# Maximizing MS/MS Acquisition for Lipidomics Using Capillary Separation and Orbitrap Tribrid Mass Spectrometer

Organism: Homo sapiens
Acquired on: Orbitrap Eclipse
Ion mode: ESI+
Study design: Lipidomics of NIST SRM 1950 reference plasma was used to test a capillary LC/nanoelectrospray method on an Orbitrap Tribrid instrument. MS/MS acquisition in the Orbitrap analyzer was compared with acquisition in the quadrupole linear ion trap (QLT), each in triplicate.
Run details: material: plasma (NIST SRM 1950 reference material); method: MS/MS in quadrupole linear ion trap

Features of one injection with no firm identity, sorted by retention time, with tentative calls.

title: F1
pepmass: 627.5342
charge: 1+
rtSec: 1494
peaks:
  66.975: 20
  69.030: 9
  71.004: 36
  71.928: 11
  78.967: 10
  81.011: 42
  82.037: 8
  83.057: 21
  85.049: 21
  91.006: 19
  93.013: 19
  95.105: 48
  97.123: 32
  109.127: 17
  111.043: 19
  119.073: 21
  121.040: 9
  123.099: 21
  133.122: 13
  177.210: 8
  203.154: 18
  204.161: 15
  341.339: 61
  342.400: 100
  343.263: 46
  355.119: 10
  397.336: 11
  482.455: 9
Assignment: Tentative composition C41H71O4+. A better scan would help confirm this. Much of the strong signal is not assigned to this ion.

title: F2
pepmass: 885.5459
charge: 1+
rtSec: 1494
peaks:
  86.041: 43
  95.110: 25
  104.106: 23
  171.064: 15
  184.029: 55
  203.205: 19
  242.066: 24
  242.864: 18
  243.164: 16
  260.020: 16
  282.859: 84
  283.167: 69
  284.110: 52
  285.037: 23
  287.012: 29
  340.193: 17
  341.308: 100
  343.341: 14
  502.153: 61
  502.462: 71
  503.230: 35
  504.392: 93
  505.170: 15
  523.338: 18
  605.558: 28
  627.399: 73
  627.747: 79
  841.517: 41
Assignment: The ion is C45H83NaO13P+. A better scan would help confirm this.

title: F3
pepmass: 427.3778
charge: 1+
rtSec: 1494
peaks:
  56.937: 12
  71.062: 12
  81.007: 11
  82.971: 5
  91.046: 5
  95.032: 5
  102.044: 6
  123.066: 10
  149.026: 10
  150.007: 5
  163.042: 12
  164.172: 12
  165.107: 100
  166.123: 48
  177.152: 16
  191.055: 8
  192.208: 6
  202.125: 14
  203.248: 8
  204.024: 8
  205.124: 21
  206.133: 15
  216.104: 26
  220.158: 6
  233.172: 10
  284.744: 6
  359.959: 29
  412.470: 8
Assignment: The ion is C26H51O4+. A better scan would help confirm this. Much of the strong signal is not assigned to this ion.

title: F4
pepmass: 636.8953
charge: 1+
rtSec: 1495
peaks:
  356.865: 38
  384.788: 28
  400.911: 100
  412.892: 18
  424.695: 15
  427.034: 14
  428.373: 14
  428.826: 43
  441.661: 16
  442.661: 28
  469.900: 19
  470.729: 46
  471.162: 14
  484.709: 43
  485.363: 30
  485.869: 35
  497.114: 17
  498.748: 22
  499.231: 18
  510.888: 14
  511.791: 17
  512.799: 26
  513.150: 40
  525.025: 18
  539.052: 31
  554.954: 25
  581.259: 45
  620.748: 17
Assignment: Reads as inorganic or metal-containing ion. Confidence 0.65.

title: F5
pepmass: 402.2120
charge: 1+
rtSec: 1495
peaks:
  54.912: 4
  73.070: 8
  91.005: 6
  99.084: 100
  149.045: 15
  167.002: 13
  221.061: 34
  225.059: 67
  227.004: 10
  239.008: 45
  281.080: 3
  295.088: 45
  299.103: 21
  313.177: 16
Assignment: Tentative composition C19H32NO8+. A better scan would help confirm this. Much of the strong signal is not assigned to this ion.

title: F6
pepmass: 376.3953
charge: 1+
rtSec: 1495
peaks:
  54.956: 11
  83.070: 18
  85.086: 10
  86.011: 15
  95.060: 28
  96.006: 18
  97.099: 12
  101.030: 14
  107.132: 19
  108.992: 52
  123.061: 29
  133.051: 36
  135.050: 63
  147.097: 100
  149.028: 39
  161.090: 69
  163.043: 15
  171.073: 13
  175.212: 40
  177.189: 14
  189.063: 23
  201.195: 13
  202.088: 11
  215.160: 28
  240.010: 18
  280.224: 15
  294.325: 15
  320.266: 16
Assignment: No formula scored well. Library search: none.

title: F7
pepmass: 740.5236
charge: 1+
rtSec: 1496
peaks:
  86.086: 4
  95.115: 4
  184.016: 100  # C7H7NO3P+
  313.331: 12
  314.300: 16
  315.302: 8
  570.572: 4
  599.481: 4
  600.537: 6
  601.553: 56  # C40H73O3+
Assignment: Tentative composition C41H75NO8P+. Confidence 0.67.

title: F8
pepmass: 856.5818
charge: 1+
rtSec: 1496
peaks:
  86.119: 20
  146.900: 25
  184.018: 32
  283.897: 6
  478.328: 14
  502.272: 9  # C28H41NO5P+
  651.606: 10  # C45H79O2+
  673.217: 4
  673.610: 100
  797.577: 19
Assignment: A weak lead: PC 40:6, C48H84NO8P, [M+Na]+. A better scan would help confirm this. Confidence 0.56.

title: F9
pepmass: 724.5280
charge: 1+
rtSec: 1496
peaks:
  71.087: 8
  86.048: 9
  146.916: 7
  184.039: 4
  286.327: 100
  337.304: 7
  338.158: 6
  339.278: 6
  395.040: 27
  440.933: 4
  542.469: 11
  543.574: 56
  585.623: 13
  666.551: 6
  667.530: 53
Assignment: Tentative composition C41H75NO7P+.

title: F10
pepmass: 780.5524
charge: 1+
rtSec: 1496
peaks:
  86.098: 19
  147.029: 47  # C5H7O5+
  184.045: 38
  465.322: 5
  575.616: 32
  597.540: 100
  721.565: 43
Assignment: Tentative composition C44H79NO8P+. A better scan would help confirm this. Confidence 0.70.

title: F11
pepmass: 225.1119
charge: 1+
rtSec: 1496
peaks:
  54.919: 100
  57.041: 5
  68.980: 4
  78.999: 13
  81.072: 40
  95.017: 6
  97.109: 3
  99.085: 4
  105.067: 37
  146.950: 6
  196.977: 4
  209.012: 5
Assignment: The ion is C12H17O4+. A better scan would help confirm this.

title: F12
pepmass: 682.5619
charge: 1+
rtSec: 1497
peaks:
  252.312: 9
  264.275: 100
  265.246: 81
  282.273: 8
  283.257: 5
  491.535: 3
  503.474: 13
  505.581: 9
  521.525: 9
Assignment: Tentative composition C40H76NO7+. Another ion of the same compound would help confirm this. Much of the strong signal is not assigned to this ion.

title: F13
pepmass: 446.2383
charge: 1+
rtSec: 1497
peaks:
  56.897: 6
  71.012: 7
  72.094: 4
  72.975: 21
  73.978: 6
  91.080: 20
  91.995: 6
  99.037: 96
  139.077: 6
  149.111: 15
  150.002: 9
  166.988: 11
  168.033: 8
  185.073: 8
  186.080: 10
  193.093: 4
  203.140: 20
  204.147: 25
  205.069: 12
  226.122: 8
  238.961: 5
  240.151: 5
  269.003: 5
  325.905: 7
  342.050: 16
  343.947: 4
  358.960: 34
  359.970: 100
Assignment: Tentative composition C21H36NO9+. A better scan would help confirm this. Much of the strong signal is not assigned to this ion.

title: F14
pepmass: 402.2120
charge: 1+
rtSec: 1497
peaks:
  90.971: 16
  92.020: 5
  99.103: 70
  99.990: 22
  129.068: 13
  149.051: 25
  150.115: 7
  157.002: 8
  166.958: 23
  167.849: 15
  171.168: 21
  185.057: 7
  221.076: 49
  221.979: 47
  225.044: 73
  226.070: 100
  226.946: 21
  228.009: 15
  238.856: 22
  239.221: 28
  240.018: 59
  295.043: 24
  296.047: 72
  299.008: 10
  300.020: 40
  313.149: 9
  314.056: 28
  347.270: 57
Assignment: Tentative composition C19H32NO8+. Much of the strong signal is not assigned to this ion.

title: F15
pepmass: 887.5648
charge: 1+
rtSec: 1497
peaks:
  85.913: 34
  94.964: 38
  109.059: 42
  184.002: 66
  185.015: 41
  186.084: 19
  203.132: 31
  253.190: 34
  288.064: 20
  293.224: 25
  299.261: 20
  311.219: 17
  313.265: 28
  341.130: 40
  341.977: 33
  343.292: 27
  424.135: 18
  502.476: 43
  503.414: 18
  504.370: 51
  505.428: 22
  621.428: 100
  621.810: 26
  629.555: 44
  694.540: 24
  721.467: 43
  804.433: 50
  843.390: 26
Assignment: Tentative composition C47H84O13P+. Another ion of the same compound would help confirm this.
